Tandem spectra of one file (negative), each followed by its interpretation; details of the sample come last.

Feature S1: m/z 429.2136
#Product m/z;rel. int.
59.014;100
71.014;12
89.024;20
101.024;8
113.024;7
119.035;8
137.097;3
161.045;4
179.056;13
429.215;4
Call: Likely formula C21H34O9 ([M-H]-, ion C21H33O9-). Confidence 0.74. Energy setting: 27.5.
Peak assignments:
- 59.014 C2H3O2-
- 71.014 C3H3O2-
- 89.024 C3H5O3-
- 101.024 C4H5O3-
- 113.024 C5H5O3-
- 119.035 C4H7O4-
- 161.045 C6H9O5-
- 179.056 C6H11O6-
- 429.215 C21H33O9- precursor

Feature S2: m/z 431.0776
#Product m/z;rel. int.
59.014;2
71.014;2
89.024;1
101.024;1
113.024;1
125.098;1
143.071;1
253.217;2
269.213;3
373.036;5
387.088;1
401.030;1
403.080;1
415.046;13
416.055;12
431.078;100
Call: Likely formula C24H16O8 ([M-H]-, ion C24H15O8-). Confidence 0.77. Energy setting: 27.5.
Peak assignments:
- 59.014 C2H3O2-
- 71.014 C3H3O2-
- 113.024 C5H5O3-
- 387.088 C23H15O6- (CO2 lost)
- 416.055 C23H12O8-•
- 431.078 C24H15O8- precursor

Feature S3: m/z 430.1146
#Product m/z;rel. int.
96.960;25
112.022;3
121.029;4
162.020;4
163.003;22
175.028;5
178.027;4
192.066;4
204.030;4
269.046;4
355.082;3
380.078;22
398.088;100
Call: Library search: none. Formula candidates: C21H20NO9- (score 0.88, explains 76%); C22H24NO4S2- (score 0.10, explains 82%). The first would be C21H21NO9 as [M-H]-. If C21H20NO9-: main product ions: 398.088 C20H16NO8-, 380.078 C20H14NO7-, 204.030 C10H6NO4-, 192.066 C10H10NO3-, 121.029 C7H5O2-. Neutral losses: CH4O to 398.088. Energy setting: 27.5.

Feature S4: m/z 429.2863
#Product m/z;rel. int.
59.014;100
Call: Tentative composition C23H41O7-. Confidence 0.53. Energy setting: 27.5.
Peak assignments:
- 59.014 C2H3O2-

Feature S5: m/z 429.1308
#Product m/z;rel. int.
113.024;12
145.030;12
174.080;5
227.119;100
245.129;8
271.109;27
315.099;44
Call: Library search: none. Formula candidates: C21H21N2O8- (score 0.63, explains 95%); C22H25N2O3S2- (score 0.34, explains 95%). The first would be C21H22N2O8 as [M-H]-. If C21H21N2O8-: assigned ions: 315.099 C16H15N2O5-, 271.109 C15H15N2O3-, 245.129 C14H17N2O2-, 227.119 C14H15N2O-, 145.030 C9H5O2-, 113.024 C5H5O3-. Energy setting: 27.5.

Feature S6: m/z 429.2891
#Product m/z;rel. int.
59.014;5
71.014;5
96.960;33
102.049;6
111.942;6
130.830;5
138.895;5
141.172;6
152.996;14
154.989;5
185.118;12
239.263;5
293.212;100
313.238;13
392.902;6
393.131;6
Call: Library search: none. No confident formula. Fragments with one fitting formula: 71.014 C3H3O2-, 59.014 C2H3O2-. Energy setting: 27.5.

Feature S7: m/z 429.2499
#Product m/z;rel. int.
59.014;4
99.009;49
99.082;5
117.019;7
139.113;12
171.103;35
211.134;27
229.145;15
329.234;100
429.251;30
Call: Tentative composition C22H37O8-. Confidence 0.82. Energy setting: 27.5.
Peak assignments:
- 59.014 C2H3O2-
- 99.009 C4H3O3-
- 99.082 C6H11O-
- 117.019 C4H5O4-
- 139.113 C9H15O-
- 171.103 C9H15O3-
- 211.134 C12H19O3-
- 229.145 C12H21O4-
- 329.234 C18H33O5-
- 429.251 C22H37O8- precursor

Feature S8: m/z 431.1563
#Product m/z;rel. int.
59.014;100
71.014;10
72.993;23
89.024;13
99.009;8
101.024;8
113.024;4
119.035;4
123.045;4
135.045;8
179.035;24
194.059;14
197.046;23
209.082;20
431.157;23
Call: [M+CH3COO]- of C17H24O9; a weak lead is Syringin, COc1cc(C=CCO)cc(OC)c1OC1OC(CO)C(O)C(O)C1O or something close to it. Confidence 0.69. Energy setting: 27.5.
Peak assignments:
- 59.014 C2H3O2-
- 71.014 C3H3O2-
- 72.993 C2HO3-
- 89.024 C3H5O3-
- 99.009 C4H3O3-
- 101.024 C4H5O3-
- 135.045 C8H7O2-
- 179.035 C9H7O4-
- 194.059 C10H10O4-•
- 197.046 C9H9O5-
- 209.082 C11H13O4-
- 431.157 C19H27O11- precursor
Possible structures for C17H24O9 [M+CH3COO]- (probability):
- Syringin, COc1cc(C=CCO)cc(OC)c1OC1OC(CO)C(O)C(O)C1O (69%)
- COc1ccc(C=CCO)c(OC)c1OC1OC(CO)C(O)C(O)C1O (5%)
- COc1cc(C=CCO)c(OC)c(OC2OC(CO)C(O)C(O)C2O)c1 (4%)
- other (22%)

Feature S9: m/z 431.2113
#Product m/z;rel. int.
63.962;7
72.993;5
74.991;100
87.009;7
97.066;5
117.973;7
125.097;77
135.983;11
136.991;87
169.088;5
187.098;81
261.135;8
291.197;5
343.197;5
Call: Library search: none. Formula candidates: C21H35O7S- (score 0.31, explains 92%). Fragments with one fitting formula: 169.088 C9H13O3-, 125.097 C8H13O-, 87.009 C3H3O3-. Energy setting: 27.5.

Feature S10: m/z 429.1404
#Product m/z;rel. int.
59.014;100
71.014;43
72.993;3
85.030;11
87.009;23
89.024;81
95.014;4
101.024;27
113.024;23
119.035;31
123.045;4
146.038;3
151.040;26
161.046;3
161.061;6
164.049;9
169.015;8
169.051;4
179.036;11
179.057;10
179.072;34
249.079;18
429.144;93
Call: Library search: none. No confident formula. Fragments with one fitting formula: 113.024 C5H5O3-, 101.024 C4H5O3-, 89.024 C3H5O3-, 87.009 C3H3O3-, 85.030 C4H5O2-, 71.014 C3H3O2-, 59.014 C2H3O2-. Commonly read as 113.024 (hexuronic acid or hexose fragment), 89.024 (lactate), though other structures fit. Energy setting: 27.5.

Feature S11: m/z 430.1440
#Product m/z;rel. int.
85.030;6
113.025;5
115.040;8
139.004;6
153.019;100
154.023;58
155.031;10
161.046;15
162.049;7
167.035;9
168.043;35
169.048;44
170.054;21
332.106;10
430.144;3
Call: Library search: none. No confident formula. Fragments with one fitting formula: 161.046 C6H9O5-, 115.040 C5H7O3-, 113.025 C5H5O3-, 85.030 C4H5O2-. Commonly read as 161.046 (hexose fragment), though other structures fit. Energy setting: 27.5.

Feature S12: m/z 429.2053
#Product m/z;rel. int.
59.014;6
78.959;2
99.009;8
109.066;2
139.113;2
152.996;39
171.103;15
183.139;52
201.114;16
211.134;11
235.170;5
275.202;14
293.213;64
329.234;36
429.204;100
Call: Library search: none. Formula candidates: C21H34O7P- (score 0.85, explains 96%). The first would be C21H35O7P as [M-H]-. If C21H34O7P-: fragment formulas: 293.213 C18H29O3-, 275.202 C18H27O2-, 235.170 C15H23O2-, 211.134 C12H19O3-, 201.114 C10H17O4-, 183.139 C11H19O2-, 171.103 C9H15O3-, 152.996 C3H6O5P-, 99.009 C4H3O3-, 59.014 C2H3O2-. Energy setting: 27.5.

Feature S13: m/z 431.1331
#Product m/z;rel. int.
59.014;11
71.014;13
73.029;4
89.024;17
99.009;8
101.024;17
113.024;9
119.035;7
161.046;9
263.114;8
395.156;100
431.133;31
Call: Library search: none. No confident formula. Neutral losses: HCl to 395.156. Fragments with one fitting formula: 113.024 C5H5O3-, 101.024 C4H5O3-, 99.009 C4H3O3-, 89.024 C3H5O3-, 71.014 C3H3O2-, 59.014 C2H3O2-. Commonly read as 89.024 (lactate), though other structures fit. Energy setting: 27.5.

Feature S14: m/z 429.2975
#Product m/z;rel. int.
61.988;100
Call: Tentative composition C22H41N2O6-. Confidence 0.51. Energy setting: 27.5.

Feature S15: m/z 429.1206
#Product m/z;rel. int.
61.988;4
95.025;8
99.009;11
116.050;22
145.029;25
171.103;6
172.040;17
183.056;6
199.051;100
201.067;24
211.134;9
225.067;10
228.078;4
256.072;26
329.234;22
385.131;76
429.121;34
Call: Likely formula C23H18N4O5 ([M-H]-, ion C23H17N4O5-). Confidence 0.83. Energy setting: 27.5.
Peak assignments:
- 95.025 C4H3N2O-
- 99.009 C4H3O3-
- 116.050 C8H6N-
- 145.029 C9H5O2-
- 172.040 C10H6NO2-
- 183.056 C11H7N2O-
- 199.051 C11H7N2O2-
- 201.067 C11H9N2O2-
- 225.067 C13H9N2O2-
- 256.072 C13H10N3O3-
- 385.131 C22H17N4O3- (CO2 lost)
- 429.121 C23H17N4O5- precursor

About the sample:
Species named by the depositors: Coptis chinensis
Acquired on: Q Exactive
Title: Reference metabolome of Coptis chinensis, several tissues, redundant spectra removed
